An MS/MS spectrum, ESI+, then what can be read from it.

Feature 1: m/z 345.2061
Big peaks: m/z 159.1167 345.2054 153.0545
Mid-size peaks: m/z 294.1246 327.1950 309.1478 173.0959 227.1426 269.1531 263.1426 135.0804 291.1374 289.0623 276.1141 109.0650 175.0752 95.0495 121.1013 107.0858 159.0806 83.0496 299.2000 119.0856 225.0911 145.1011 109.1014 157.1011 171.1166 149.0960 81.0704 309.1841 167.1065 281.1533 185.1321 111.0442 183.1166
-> [M+H]+ of C21H28O4; best candidate, uncertain: Formebolone, CC12C=C(C=O)C(=O)C=C1CCC1C2C(O)CC2(C)C1CCC2(C)O. (p = 0.62). Eluted at 8.8 min.
Fragment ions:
81.0704 = C6H9+
83.0496 = C5H7O+
95.0495 = C6H7O+
107.0858 = C8H11+
109.0650 = C7H9O+
109.1014 = C8H13+
111.0442 = C6H7O2+
119.0856 = C9H11+
153.0545 = C8H9O3+
157.1011 = C12H13+
159.0806 = C11H11O+
159.1167 = C12H15+
167.1065 = C10H15O2+
171.1166 = C13H15+
173.0959 = C12H13O+
175.0752 = C11H11O2+
183.1166 = C14H15+
185.1321 = C14H17+
227.1426 = C16H19O+
263.1426 = C19H19O+ (C2H10O3 lost)
269.1531 = C18H21O2+ (C3H8O2 lost)
281.1533 = C19H21O2+ (C2H8O2 lost)
299.2000 = C20H27O2+ (CH2O2 lost)
327.1950 = C21H27O3+ (H2O lost)
345.2054 = C21H29O4+ precursor
Candidates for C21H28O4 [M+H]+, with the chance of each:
Formebolone, CC12C=C(C=O)C(=O)C=C1CCC1C2C(O)CC2(C)C1CCC2(C)O: 0.62
Cc1occc1C1(C)CCC2C(CC=C3CC(O)C(O)CC32C)C1=O: 0.03
other: 0.35

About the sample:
Organism listed for the study: Bacillariophyta
Instrument: Q Exactive
Preparation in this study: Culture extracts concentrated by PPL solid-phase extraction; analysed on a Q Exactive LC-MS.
Sample metadata: extract: PPL solid-phase extraction
Data set: Non-targeted metabolomics of diatom culture extracts
